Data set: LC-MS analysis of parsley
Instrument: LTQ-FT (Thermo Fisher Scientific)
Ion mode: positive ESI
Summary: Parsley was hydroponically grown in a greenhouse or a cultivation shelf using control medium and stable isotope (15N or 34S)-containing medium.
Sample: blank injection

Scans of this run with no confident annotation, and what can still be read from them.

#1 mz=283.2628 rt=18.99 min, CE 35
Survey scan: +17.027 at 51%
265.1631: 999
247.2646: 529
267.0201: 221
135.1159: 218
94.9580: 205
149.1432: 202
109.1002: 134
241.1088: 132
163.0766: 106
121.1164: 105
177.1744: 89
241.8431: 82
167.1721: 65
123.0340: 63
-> Tentative composition C18H35O2+. Much of the strong signal is not assigned to this ion.

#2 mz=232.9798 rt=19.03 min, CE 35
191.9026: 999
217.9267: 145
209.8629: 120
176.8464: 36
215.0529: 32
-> Likely inorganic or metal-containing ion. This scan alone may not settle the call. Confidence 0.78.

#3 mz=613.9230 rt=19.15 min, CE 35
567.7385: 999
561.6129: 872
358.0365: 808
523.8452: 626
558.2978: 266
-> Likely inorganic or metal-containing ion. Confidence 0.65. The spectrum may be mixed.

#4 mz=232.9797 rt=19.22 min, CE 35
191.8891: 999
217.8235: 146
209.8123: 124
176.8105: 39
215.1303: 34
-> Likely inorganic or metal-containing ion. Confidence 0.80.

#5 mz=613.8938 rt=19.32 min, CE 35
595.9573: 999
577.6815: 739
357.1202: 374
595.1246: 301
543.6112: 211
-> Likely inorganic or metal-containing ion. Confidence 0.65. The spectrum may be mixed.

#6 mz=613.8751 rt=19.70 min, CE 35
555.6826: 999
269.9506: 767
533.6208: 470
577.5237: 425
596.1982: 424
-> Likely inorganic or metal-containing ion. Confidence 0.65. The spectrum may be mixed.

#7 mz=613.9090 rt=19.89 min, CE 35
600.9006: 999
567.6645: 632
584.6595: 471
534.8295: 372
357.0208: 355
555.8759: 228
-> Likely inorganic or metal-containing ion. Confidence 0.65. The spectrum may be mixed.

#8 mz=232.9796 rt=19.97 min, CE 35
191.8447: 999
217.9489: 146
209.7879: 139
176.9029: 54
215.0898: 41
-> Likely inorganic or metal-containing ion. Confidence 0.80.

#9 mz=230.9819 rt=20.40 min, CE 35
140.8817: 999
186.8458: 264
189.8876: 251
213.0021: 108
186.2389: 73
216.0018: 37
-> Likely inorganic or metal-containing ion. Confidence 0.65. The spectrum may be mixed.

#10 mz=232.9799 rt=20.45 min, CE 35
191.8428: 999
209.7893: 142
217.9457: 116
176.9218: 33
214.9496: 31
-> Likely inorganic or metal-containing ion. Confidence 0.80.

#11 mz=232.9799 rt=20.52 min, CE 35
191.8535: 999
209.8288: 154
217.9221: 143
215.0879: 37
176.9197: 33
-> Likely inorganic or metal-containing ion. This scan alone may not settle the call. Confidence 0.78.

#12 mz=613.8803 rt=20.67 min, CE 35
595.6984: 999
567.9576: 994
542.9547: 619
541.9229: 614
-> Likely inorganic or metal-containing ion. Confidence 0.65. The spectrum may be mixed.

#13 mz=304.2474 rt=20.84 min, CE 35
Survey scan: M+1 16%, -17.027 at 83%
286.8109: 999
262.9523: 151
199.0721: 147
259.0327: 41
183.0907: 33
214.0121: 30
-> Tentative composition C16H34NO4+. Another ion of the same compound would help confirm this. Much of the strong signal is not assigned to this ion.

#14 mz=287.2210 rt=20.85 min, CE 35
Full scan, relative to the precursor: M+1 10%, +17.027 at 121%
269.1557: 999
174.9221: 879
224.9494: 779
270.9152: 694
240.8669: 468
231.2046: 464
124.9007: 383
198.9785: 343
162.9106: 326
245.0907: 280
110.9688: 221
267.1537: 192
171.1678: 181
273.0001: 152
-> Tentative composition C16H31O4+. This scan alone may not settle the call. Much of the strong signal is not assigned to this ion.

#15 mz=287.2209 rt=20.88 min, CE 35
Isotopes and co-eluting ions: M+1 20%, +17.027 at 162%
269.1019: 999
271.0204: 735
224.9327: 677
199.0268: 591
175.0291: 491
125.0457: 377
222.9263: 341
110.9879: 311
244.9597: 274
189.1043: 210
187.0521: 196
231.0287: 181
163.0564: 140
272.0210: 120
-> Tentative composition C16H31O4+. This scan alone may not settle the call. Much of the strong signal is not assigned to this ion.

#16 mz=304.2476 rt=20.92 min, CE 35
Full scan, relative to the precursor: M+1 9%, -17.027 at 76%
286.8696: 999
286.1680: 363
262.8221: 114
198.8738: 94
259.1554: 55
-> Tentative composition C16H34NO4+. Another ion of the same compound would help confirm this. Much of the strong signal is not assigned to this ion.

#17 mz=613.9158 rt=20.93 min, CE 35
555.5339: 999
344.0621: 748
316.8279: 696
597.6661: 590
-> Likely inorganic or metal-containing ion. Confidence 0.65. The spectrum may be mixed.

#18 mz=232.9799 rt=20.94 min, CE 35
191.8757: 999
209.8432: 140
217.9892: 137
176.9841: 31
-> Likely inorganic or metal-containing ion. Confidence 0.80.

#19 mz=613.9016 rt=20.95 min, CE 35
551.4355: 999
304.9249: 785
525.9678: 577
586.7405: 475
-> Likely inorganic or metal-containing ion. Confidence 0.65.

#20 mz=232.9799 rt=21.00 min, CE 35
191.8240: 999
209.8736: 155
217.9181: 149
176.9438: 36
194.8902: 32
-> Likely inorganic or metal-containing ion. Confidence 0.80. The spectrum may be mixed.

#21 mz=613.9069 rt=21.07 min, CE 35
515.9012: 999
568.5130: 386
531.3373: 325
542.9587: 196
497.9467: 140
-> Likely inorganic or metal-containing ion. Confidence 0.65.

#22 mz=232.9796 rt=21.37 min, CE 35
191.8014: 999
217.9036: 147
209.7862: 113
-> Likely inorganic or metal-containing ion. Confidence 0.80.

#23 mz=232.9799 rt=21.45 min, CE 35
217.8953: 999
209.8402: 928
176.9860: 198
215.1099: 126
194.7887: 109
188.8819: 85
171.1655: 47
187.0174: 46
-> Likely inorganic or metal-containing ion. This scan alone may not settle the call. Confidence 0.78.

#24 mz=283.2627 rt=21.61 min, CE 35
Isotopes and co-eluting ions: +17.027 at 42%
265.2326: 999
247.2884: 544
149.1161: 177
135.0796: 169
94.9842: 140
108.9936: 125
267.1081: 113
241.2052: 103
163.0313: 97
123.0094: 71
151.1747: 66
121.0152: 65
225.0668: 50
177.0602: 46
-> Tentative composition C18H35O2+. Much of the strong signal is not assigned to this ion.

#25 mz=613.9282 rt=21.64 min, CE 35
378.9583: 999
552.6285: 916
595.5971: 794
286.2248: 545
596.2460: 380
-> Likely inorganic or metal-containing ion. Confidence 0.65. The spectrum may be mixed.

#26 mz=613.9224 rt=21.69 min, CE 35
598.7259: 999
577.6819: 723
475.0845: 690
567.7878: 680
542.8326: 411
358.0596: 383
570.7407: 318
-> Likely inorganic or metal-containing ion. Confidence 0.65.

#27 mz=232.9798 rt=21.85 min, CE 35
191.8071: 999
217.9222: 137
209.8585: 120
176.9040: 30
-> Likely inorganic or metal-containing ion. This scan alone may not settle the call. Confidence 0.78.

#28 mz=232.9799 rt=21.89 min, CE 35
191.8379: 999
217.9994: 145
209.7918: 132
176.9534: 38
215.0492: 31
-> Likely inorganic or metal-containing ion. Confidence 0.80.

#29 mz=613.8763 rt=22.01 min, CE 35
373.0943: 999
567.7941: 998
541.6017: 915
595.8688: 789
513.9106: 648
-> Likely inorganic or metal-containing ion. Confidence 0.65. The spectrum may be mixed.
